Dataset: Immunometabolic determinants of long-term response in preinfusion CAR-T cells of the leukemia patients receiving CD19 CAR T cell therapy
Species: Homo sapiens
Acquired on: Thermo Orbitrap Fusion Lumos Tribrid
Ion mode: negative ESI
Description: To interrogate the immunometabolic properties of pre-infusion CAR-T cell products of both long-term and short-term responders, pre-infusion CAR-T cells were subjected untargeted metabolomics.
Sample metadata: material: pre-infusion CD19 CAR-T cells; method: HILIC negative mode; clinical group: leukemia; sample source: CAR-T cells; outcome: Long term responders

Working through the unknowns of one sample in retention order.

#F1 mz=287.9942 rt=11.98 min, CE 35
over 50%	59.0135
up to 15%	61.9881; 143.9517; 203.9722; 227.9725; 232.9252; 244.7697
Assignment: Ranked ion formulas (unconfirmed): C8H8N3O5P2-, score 0.55. Top candidate: [M-H]- of C8H9N3O5P2. Assuming C8H8N3O5P2-: assigned ions: 227.9725 C6H4N3O3P2-, 203.9722 C4H4N3O3P2-, 59.0135 C2H3O2-.

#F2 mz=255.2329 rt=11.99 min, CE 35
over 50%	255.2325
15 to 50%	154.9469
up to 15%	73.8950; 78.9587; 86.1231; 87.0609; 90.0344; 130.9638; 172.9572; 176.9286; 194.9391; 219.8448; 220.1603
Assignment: The ion is C16H31O2-.

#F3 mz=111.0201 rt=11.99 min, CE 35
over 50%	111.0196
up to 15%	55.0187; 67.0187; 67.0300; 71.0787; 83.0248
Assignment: Ion C4H3N2O2-, likely [M-H]- of C4H4N2O2; structure open.
Structure candidates for C4H4N2O2 [M-H]-, most likely first: 6-hydroxy-4H-pyridazin-3-one, O=C1CC=C(O)N=N1 (7%) | [O-][n+]1ccncc1O (5%) | 3H-imidazole-4-carboxylic acid, O=C(O)c1c[nH]cn1 (5%) | 1H-pyrazole-4-carboxylic acid, O=C(O)c1cn[nH]c1 (4%) | other (79%)
Peaks: 55.0187 C3H3O- (loss of CN2O) | 67.0300 C3H3N2- (loss of CO2) | 83.0248 C3H3N2O- (loss of CO) | 111.0196 precursor

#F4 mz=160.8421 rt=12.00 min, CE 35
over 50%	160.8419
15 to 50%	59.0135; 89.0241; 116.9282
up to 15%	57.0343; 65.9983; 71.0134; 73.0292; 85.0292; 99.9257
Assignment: Unknown.

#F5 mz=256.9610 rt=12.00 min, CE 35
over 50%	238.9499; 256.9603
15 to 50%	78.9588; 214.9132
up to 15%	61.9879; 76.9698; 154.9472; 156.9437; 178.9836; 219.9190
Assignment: Likely inorganic or metal-containing ion.

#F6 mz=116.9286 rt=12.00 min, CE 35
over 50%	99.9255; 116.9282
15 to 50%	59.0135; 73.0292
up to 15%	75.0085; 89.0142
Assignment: Likely inorganic or metal-containing ion. This scan alone may not settle the call.

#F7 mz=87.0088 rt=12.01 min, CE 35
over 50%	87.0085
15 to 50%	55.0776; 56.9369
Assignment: Tentative composition C3H3O3-. This scan alone may not settle the call.

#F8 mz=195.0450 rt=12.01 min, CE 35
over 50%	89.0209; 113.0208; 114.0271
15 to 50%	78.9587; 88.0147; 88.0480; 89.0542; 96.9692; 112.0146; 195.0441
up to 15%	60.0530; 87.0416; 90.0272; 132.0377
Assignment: Tentative composition C5H11N2O4S-. The call may need more than this one scan. Some main peaks are unassigned, so the spectrum may be mixed.

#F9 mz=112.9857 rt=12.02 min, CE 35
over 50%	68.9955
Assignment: Likely Trifluoroacetic acid, O=C(O)C(F)(F)F (C2HF3O2, [M-H]-). Class: Carboxylic acids and derivatives. This scan alone may not settle the call.
Structure candidates for C2HF3O2 [M-H]-, most likely first: Trifluoroacetic acid, O=C(O)C(F)(F)F (77%) | other (23%)
Peaks: 68.9955 CF3- (loss of CO2)

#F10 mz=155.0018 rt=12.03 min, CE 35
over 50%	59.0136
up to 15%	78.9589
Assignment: Tentative composition C3H7O5S-. The call may need more than this one scan.
Structure candidates for C3H8O5S [M-H]-, most likely first: LLQ, O=S(=O)(O)CC(O)CO (45%) | 2,2-dihydroxypropane-1-sulfonic acid, CC(O)(O)CS(=O)(=O)O (3%) | other (52%)
Peaks: 59.0136 C2H3O2- (loss of CH4O3S)

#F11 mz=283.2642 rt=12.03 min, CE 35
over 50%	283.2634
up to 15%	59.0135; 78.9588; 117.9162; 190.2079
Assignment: Ion C18H35O2-, likely [M-H]- of C18H36O2; structure open.

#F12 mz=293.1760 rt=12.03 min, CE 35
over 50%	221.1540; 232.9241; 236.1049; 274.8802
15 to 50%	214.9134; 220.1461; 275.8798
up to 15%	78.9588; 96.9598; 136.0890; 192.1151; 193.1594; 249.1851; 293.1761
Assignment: Ion C17H25O4-, likely [M-H]- of C17H26O4; structure open. Some main peaks are unassigned, so the spectrum may be mixed. The spectrum may be mixed.

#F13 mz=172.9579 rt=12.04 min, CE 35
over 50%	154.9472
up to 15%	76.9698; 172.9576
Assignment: Likely inorganic or metal-containing ion.

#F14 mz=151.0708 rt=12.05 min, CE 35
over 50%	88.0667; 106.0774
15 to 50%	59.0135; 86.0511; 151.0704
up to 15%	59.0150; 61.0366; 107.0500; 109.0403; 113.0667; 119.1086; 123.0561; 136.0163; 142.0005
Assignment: Low-mass fragments fit 59.0135 C2H3O2-.

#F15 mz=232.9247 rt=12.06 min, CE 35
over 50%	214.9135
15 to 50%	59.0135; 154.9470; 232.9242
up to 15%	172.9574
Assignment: Likely inorganic or metal-containing ion.
